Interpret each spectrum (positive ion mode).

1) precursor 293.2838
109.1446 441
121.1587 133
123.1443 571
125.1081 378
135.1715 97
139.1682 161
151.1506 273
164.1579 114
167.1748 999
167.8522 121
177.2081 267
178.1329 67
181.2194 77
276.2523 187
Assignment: Ion formula C20H37O+; adduct and structure open. This scan alone may not settle the call. Much of the strong signal is not assigned to this ion. Retention time: 28.9 min.

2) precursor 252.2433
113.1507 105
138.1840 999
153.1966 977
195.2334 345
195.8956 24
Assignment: Ion formula C15H30N3+; adduct and structure open. This scan alone may not settle the call. Much of the strong signal is not assigned to this ion. Retention time: 28.8 min.

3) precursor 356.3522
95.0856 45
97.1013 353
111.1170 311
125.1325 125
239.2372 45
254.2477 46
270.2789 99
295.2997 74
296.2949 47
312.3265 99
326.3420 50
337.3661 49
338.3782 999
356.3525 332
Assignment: Tentative composition C22H46NO2+. This scan alone may not settle the call. Retention time: 28.8 min.

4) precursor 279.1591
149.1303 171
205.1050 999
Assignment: Ion formula C16H23O4+; adduct and structure open. This scan alone may not settle the call. Much of the strong signal is not assigned to this ion. Retention time: 28.6 min.

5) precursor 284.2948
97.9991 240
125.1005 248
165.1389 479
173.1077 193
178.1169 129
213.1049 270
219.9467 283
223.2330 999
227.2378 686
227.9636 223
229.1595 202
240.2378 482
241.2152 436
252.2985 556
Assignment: Ion formula C18H38NO+; adduct and structure open. Much of the strong signal is not assigned to this ion. Retention time: 28.6 min.

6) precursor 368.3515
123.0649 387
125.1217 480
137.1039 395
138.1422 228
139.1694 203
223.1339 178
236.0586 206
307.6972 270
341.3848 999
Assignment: Tentative composition C23H46NO2+. Much of the strong signal is not assigned to this ion. Retention time: 28.6 min.

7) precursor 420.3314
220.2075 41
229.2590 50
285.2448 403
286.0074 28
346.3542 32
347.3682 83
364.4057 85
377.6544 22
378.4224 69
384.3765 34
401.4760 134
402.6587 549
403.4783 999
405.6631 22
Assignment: Tentative composition C22H46NO6+. This scan alone may not settle the call. Much of the strong signal is not assigned to this ion. Retention time: 28.7 min.

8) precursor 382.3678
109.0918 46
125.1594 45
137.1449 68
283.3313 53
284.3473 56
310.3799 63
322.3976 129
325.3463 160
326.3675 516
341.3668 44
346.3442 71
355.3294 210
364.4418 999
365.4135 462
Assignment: Tentative composition C24H48NO2+. Much of the strong signal is not assigned to this ion. Retention time: 28.6 min.

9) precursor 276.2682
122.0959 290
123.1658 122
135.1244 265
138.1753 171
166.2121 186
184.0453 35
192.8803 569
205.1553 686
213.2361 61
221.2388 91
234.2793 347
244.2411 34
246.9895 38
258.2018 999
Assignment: Tentative composition C19H34N+. Much of the strong signal is not assigned to this ion. Retention time: 28.5 min.

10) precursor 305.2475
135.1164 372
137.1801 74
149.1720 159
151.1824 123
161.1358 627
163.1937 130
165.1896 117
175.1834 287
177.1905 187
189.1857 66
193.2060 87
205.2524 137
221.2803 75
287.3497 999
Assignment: Tentative composition C20H33O2+. Much of the strong signal is not assigned to this ion. Retention time: 28.8 min.

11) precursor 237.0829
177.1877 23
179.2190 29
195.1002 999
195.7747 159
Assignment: Likely calcium adduct ion: CaC8H21O3S+. This scan alone may not settle the call. Confidence 0.91. Retention time: 28.5 min.

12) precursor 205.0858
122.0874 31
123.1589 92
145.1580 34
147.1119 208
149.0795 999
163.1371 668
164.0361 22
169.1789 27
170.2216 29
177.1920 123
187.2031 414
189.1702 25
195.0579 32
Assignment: Tentative composition C12H13O3+. This scan alone may not settle the call. Much of the strong signal is not assigned to this ion. Retention time: 28.3 min.

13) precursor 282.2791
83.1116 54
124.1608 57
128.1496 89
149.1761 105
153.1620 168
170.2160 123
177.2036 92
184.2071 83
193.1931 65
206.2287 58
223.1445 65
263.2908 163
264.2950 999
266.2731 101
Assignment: Tentative composition C18H36NO+. Much of the strong signal is not assigned to this ion. Retention time: 28.4 min.

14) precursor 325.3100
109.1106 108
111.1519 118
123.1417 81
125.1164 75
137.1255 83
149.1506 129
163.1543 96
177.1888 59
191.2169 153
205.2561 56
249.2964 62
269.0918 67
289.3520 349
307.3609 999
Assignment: Ion formula C21H41O2+; adduct and structure open. This scan alone may not settle the call. Much of the strong signal is not assigned to this ion. Retention time: 28.8 min.

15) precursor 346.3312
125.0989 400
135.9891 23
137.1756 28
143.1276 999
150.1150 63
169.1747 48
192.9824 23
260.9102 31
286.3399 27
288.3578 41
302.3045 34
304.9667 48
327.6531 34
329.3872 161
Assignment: Tentative composition C20H44NO3+. This scan alone may not settle the call. Much of the strong signal is not assigned to this ion. Retention time: 28.7 min.

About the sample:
Sample origin: Homo sapiens
Mass spectrometer: LTQ Orbitrap Velos
Time: 24 h
Method: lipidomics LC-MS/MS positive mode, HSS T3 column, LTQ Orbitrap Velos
Treatment: mock infection
Material: primary human airway epithelial cells
Data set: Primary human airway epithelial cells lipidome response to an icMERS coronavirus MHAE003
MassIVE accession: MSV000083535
